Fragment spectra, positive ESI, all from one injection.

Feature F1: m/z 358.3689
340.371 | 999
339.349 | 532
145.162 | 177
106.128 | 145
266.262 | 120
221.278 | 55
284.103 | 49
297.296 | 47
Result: The ion is C22H48NO2+. This scan alone may not settle the call. Elutes at 17.1 min.

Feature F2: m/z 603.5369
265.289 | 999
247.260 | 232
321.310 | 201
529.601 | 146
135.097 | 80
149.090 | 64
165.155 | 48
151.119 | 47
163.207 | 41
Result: Ion formula probably C39H71O4+. This scan alone may not settle the call. Estimated probability 0.75. Elutes at 17.1 min.
Assigned peaks: 265.289 = C19H37+

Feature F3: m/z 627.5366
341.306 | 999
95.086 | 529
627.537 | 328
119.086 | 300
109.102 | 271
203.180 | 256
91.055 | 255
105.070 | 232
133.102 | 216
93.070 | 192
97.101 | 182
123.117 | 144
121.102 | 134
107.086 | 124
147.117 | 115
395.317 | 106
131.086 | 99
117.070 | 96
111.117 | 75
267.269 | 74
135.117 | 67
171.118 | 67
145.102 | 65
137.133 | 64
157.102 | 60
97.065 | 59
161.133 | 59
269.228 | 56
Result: Ion formula probably C41H71O4+. Elutes at 17.1 min.
Assigned peaks: 91.055 = C7H7+; 93.070 = C7H9+; 95.086 = C7H11+; 97.065 = C6H9O+; 97.101 = C7H13+; 105.070 = C8H9+; 107.086 = C8H11+; 109.102 = C8H13+; 111.117 = C8H15+; 117.070 = C9H9+; 119.086 = C9H11+; 121.102 = C9H13+; 123.117 = C9H15+; 131.086 = C10H11+; 133.102 = C10H13+; 135.117 = C10H15+; 137.133 = C10H17+; 145.102 = C11H13+; 147.117 = C11H15+; 157.102 = C12H13+; 161.133 = C12H17+; 171.118 = C13H15+; 203.180 = C15H23+; 267.269 = C18H35O+; 269.228 = C20H29+; 341.306 = C21H41O3+; 395.317 = C24H43O4+; 627.537 = C41H71O4+ (precursor)

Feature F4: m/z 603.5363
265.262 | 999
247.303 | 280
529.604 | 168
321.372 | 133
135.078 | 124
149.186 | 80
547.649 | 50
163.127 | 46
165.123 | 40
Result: Ion formula probably C39H71O4+. This scan alone may not settle the call. Much of the strong signal is not assigned to this ion. Elutes at 17.2 min.

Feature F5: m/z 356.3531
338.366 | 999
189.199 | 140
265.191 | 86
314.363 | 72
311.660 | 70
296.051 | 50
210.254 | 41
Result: The ion is C22H46NO2+. Much of the strong signal is not assigned to this ion. Elutes at 17.2 min.

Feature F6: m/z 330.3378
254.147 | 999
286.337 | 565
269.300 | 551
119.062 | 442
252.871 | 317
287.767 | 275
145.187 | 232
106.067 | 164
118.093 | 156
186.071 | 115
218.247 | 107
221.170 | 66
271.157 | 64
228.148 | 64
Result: Ion formula probably C20H44NO2+. Much of the strong signal is not assigned to this ion. Elutes at 17.1 min.

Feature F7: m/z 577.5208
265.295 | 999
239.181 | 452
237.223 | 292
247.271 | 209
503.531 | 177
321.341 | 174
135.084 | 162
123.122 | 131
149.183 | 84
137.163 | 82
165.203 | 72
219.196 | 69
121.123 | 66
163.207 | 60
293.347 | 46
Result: Ion formula probably C37H69O4+. Much of the strong signal is not assigned to this ion. Elutes at 17.1 min.

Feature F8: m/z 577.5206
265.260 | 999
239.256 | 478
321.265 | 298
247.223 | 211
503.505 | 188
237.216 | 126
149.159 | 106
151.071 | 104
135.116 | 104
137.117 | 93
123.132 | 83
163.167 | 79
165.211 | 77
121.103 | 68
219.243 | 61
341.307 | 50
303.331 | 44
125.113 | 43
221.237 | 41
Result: Ion formula probably C37H69O4+. Much of the strong signal is not assigned to this ion. Elutes at 17.2 min.

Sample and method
Species: Homo sapiens
Mass spectrometer: LTQ Orbitrap Velos
Treatment: viral protein NSP5 plasmid
Material: cells
Strain: HEK293T
Time: 48 h
Dataset: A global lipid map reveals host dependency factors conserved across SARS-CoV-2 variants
